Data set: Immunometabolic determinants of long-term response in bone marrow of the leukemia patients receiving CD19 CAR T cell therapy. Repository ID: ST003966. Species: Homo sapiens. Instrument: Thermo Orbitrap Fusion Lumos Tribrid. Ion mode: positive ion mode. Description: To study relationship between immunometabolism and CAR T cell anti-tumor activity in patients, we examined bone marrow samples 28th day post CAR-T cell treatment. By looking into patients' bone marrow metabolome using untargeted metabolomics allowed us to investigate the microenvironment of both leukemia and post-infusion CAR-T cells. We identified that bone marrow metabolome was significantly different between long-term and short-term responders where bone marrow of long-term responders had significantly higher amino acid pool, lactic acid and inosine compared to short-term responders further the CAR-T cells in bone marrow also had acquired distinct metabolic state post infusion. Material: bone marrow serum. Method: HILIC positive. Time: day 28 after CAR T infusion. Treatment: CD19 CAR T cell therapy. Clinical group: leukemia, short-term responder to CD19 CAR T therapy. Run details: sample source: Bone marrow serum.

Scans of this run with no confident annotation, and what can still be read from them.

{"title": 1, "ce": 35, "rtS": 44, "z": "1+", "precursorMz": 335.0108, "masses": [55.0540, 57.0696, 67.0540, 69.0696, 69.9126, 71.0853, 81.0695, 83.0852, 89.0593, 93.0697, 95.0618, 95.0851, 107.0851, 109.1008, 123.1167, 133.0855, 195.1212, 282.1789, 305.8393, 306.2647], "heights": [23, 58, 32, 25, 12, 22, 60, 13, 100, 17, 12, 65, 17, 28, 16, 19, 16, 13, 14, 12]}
By mass alone: 133.0855 C6H13O3+, 123.1167 C9H15+, 109.1008 C8H13+, 107.0851 C8H11+, 95.0851 C7H11+, 93.0697 C7H9+, 89.0593 C4H9O2+, 83.0852 C6H11+, 81.0695 C6H9+, 71.0853 C5H11+, 69.0696 C5H9+, 67.0540 C5H7+, 57.0696 C4H9+, 55.0540 C4H7+. Often a marker: 133.0855 (polyethylene glycol unit), 89.0593 (polyethylene glycol unit); isomers are possible. No formula scored well. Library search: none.

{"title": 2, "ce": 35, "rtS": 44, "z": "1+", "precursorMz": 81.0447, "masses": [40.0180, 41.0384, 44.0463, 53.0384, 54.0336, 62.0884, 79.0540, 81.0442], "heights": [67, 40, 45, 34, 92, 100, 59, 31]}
Composition C4H5N2+; not identified further.

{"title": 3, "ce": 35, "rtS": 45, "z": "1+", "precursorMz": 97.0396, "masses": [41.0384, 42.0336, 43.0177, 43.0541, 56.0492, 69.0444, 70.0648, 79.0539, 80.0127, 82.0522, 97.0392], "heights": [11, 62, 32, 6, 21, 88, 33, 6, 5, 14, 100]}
Ion C4H5N2O+, likely [M+H]+ of C4H4N2O; structure open. Estimated probability 0.90. The spectrum may be mixed.
Fragment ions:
- 97.0392 C4H5N2O+ (precursor)
- 80.0127 C4H2NO+ loss of NH3
- 69.0444 C3H5N2+ loss of CO
- 43.0177 C2H3O+ loss of C2H2N2
- 42.0336 C2H4N+ loss of C2HNO
- 41.0384 C3H5+ loss of CN2O
Ranked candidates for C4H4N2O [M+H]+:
- 1H-imidazole-5-carbaldehyde, O=Cc1cnc[nH]1: 9%
- Pyrimidone, Oc1ncccn1: 3%
- other: 88%

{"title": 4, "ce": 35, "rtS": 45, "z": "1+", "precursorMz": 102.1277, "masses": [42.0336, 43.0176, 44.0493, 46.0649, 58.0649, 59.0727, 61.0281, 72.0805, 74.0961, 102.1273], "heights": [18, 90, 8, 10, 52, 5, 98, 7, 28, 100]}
Composition C6H16N+; not identified further.

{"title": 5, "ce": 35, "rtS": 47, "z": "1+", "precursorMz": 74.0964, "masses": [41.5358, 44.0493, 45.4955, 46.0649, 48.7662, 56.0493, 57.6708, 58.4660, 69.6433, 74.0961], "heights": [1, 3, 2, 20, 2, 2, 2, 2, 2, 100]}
Composition C4H12N+; not identified further. May be an in-source fragment. Estimated probability 1.00.
Fragment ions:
- 74.0961 C4H12N+ (precursor)
- 46.0649 C2H8N+ loss of C2H4
- 44.0493 C2H6N+ loss of C2H6

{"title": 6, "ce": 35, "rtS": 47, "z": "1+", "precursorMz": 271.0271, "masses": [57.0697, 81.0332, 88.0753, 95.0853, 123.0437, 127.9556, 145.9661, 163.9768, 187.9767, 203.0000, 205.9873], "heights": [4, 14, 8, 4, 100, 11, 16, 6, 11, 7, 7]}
Ranked ion formulas (unconfirmed): C11H11O6S+, score 0.86; C14H8ClN2O2+, score 0.12. The first would be C11H10O6S as [M+H]+. If C11H11O6S+: main product ions: 203.0000 C7H7O5S+, 123.0437 C7H7O2+, 81.0332 C5H5O+. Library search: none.

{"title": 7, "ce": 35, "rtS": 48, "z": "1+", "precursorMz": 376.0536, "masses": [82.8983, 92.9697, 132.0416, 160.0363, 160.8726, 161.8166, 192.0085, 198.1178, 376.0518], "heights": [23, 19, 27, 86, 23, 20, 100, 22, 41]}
[M+Na]+ of C15H13F2N3O3S, probably 4'-O-Demethyl pantoprazole sulfide, COc1c(CSc2nc3ccc(OC(F)F)cc3[nH]2)[nH]ccc1=O. Another ion of the same compound would help confirm this. Estimated probability 0.71.
Fragment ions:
- 376.0518 C15H13F2N3NaO3S+ (precursor)
- 160.0363 C7H7NNaO2+
- 132.0416 C6H7NNaO+

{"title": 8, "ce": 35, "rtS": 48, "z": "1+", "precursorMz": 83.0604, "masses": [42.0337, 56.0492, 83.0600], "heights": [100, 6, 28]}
Composition C4H7N2+; not identified further. Estimated probability 0.99.
Fragment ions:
- 83.0600 C4H7N2+ (precursor)
- 56.0492 C3H6N+ loss of HCN
- 42.0337 C2H4N+ loss of C2H3N

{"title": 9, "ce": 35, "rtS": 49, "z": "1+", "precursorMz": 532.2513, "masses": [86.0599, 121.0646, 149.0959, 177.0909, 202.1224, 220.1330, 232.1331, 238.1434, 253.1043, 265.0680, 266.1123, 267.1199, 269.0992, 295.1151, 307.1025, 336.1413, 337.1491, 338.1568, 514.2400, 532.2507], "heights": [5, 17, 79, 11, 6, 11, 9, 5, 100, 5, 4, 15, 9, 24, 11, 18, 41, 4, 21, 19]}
Neutral losses: H2O to 514.2400. Ranked ion formulas (unconfirmed): C26H39NNaO9+, score 0.82. The first would be C26H39NO9 as [M+Na]+. If C26H39NNaO9+: assigned ions: 514.2400 C26H37NNaO8+, 338.1568 C15H25NNaO6+, 337.1491 C14H25O9+, 336.1413 C15H23NNaO6+, 295.1151 C13H20NaO6+, 269.0992 C11H18NaO6+, 267.1199 C12H20NaO5+, 265.0680 C11H14NaO6+, 253.1043 C11H18NaO5+, 238.1434 C13H20NO3+, 232.1331 C14H18NO2+, 220.1330 C13H18NO2+, 202.1224 C13H16NO+, 177.0909 C11H13O2+, 149.0959 C10H13O+, 121.0646 C8H9O+, 86.0599 C4H8NO+. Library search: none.

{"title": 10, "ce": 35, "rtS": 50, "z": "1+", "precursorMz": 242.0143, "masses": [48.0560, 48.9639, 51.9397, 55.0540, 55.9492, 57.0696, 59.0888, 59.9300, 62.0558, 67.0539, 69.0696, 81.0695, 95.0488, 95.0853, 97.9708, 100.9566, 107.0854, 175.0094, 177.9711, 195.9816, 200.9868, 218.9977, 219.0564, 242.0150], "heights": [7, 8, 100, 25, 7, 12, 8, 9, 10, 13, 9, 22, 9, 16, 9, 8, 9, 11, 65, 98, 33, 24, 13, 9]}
No formula scored well. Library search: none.

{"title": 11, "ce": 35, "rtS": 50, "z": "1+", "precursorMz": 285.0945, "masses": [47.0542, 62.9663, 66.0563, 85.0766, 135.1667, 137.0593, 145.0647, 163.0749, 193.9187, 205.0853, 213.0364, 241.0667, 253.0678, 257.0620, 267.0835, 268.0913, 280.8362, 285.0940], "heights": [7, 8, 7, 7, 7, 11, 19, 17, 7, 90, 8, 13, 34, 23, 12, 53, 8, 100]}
Neutral losses: H2O to 267.0835, C2H4 to 257.0620, CH4O to 253.0678. No formula scored well. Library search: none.

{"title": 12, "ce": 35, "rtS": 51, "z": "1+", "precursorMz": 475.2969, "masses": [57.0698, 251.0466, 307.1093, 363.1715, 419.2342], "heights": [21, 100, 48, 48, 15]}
[M+H]+ of C28H43O4P; best candidate, uncertain: bis(2,4-ditert-butylphenyl) hydrogen phosphate, CC(C)(C)c1ccc(OP(=O)(O)Oc2ccc(C(C)(C)C)cc2C(C)(C)C)c(C(C)(C)C)c1. Estimated probability 0.58.
Fragment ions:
- 419.2342 C24H36O4P+ loss of C4H8
- 363.1715 C20H28O4P+
- 251.0466 C12H12O4P+
- 57.0698 C4H9+
Ranked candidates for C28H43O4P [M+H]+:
- bis(2,4-ditert-butylphenyl) hydrogen phosphate, CC(C)(C)c1ccc(OP(=O)(O)Oc2ccc(C(C)(C)C)cc2C(C)(C)C)c(C(C)(C)C)c1: 58%
- other: 42%

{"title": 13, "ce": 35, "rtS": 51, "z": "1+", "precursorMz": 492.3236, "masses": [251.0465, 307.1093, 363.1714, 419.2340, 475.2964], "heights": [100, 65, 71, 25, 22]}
[M+NH4]+ of C28H43O4P; best candidate, uncertain: bis(2,4-ditert-butylphenyl) hydrogen phosphate, CC(C)(C)c1ccc(OP(=O)(O)Oc2ccc(C(C)(C)C)cc2C(C)(C)C)c(C(C)(C)C)c1. Estimated probability 0.63.
Fragment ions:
- 475.2964 C28H44O4P+ loss of NH3
- 419.2340 C24H36O4P+ loss of C4H11N
- 363.1714 C20H28O4P+
- 251.0465 C12H12O4P+
Ranked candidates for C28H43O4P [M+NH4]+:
- bis(2,4-ditert-butylphenyl) hydrogen phosphate, CC(C)(C)c1ccc(OP(=O)(O)Oc2ccc(C(C)(C)C)cc2C(C)(C)C)c(C(C)(C)C)c1: 63%
- bis(2,6-ditert-butylphenyl) hydrogen phosphate, CC(C)(C)c1cccc(C(C)(C)C)c1OP(=O)(O)Oc1c(C(C)(C)C)cccc1C(C)(C)C: 4%
- bis(3,5-ditert-butylphenyl) hydrogen phosphate, CC(C)(C)c1cc(OP(=O)(O)Oc2cc(C(C)(C)C)cc(C(C)(C)C)c2)cc(C(C)(C)C)c1: 3%
- other: 30%

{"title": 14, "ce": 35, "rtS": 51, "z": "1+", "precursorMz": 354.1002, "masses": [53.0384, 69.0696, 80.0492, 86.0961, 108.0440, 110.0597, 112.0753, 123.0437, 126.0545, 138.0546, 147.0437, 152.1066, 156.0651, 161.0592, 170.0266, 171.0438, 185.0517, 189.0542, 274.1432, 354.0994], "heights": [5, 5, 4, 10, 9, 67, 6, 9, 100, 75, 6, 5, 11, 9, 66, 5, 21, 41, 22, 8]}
Ion C16H20NO6S+, likely [M+H]+ of C16H19NO6S; structure open. This scan alone may not settle the call. Estimated probability 0.93. The spectrum may be mixed.
Fragment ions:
- 354.0994 C16H20NO6S+ (precursor)
- 274.1432 C16H20NO3+ loss of SO3
- 189.0542 C11H9O3+
- 171.0438 C11H7O2+
- 170.0266 C7H8NO2S+
- 161.0592 C10H9O2+
- 156.0651 C7H10NO3+
- 152.1066 C9H14NO+
- 147.0437 C9H7O2+
- 138.0546 C7H8NO2+
- 126.0545 C6H8NO2+
- 123.0437 C7H7O2+
- 112.0753 C6H10NO+
- 110.0597 C6H8NO+
- 108.0440 C6H6NO+
- 86.0961 C5H12N+
- 80.0492 C5H6N+
- 69.0696 C5H9+
- 53.0384 C4H5+
Ranked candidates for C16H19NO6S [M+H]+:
- O=C(C=CC=Cc1ccc(O)c(OS(=O)(=O)O)c1)N1CCCCC1 (in silico): 8%
- O=C(C=CC=Cc1ccc(OS(=O)(=O)O)c(O)c1)N1CCCCC1 (in silico): 6%
- other: 86%

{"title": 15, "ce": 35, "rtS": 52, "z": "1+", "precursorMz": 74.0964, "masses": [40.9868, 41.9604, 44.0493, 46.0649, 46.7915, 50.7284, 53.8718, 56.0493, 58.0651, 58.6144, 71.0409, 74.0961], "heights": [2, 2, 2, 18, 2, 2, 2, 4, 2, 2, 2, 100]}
Composition C4H12N+; not identified further. Estimated probability 1.00.
Fragment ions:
- 74.0961 C4H12N+ (precursor)
- 58.0651 C3H8N+ loss of CH4
- 46.0649 C2H8N+ loss of C2H4
- 44.0493 C2H6N+ loss of C2H6

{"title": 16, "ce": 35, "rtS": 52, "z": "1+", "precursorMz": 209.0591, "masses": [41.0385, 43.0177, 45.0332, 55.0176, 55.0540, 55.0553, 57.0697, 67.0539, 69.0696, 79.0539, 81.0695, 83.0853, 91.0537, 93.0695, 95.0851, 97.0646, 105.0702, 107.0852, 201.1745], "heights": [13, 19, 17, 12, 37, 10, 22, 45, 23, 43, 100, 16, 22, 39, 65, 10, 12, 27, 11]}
By mass alone: 97.0646 C6H9O+, 83.0853 C6H11+, 81.0695 C6H9+, 69.0696 C5H9+, 67.0539 C5H7+, 57.0697 C4H9+, 55.0540 C4H7+, 55.0176 C3H3O+, 45.0332 C2H5O+, 43.0177 C2H3O+, 41.0385 C3H5+. No formula scored well. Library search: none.

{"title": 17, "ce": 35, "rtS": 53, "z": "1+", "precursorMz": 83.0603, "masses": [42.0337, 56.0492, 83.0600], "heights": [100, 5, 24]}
Composition C4H7N2+; not identified further. Estimated probability 0.99.
Fragment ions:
- 83.0600 C4H7N2+ (precursor)
- 56.0492 C3H6N+ loss of HCN
- 42.0337 C2H4N+ loss of C2H3N

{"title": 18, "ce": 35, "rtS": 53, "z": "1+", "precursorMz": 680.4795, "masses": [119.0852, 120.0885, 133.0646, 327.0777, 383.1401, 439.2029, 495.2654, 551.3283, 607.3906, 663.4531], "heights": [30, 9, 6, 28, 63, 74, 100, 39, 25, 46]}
[M+NH4]+ of C42H63O4P; probably Tris(2,4-di-tert-butylphenyl)phosphate, CC(C)(C)c1ccc(OP(=O)(Oc2ccc(C(C)(C)C)cc2C(C)(C)C)Oc2ccc(C(C)(C)C)cc2C(C)(C)C)c(C(C)(C)C)c1 or a near isomer. Estimated probability 0.89.
Fragment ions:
- 663.4531 C42H64O4P+ loss of NH3
- 607.3906 C38H56O4P+ loss of C4H11N
- 495.2654 C30H40O4P+
- 439.2029 C26H32O4P+
- 383.1401 C22H24O4P+
- 327.0777 C18H16O4P+
- 133.0646 C9H9O+
- 119.0852 C9H11+
Ranked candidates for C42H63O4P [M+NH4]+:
- Tris(2,4-di-tert-butylphenyl)phosphate, CC(C)(C)c1ccc(OP(=O)(Oc2ccc(C(C)(C)C)cc2C(C)(C)C)Oc2ccc(C(C)(C)C)cc2C(C)(C)C)c(C(C)(C)C)c1: 41%
- other: 59%

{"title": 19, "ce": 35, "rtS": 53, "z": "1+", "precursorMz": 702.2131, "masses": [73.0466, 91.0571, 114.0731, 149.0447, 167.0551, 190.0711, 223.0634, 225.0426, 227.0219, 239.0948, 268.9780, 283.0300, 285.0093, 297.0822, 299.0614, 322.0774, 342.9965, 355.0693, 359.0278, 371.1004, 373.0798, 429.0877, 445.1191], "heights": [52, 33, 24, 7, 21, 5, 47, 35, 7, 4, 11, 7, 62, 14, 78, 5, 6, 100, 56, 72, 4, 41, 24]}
Reads as siloxane background ion. Estimated probability 0.95.
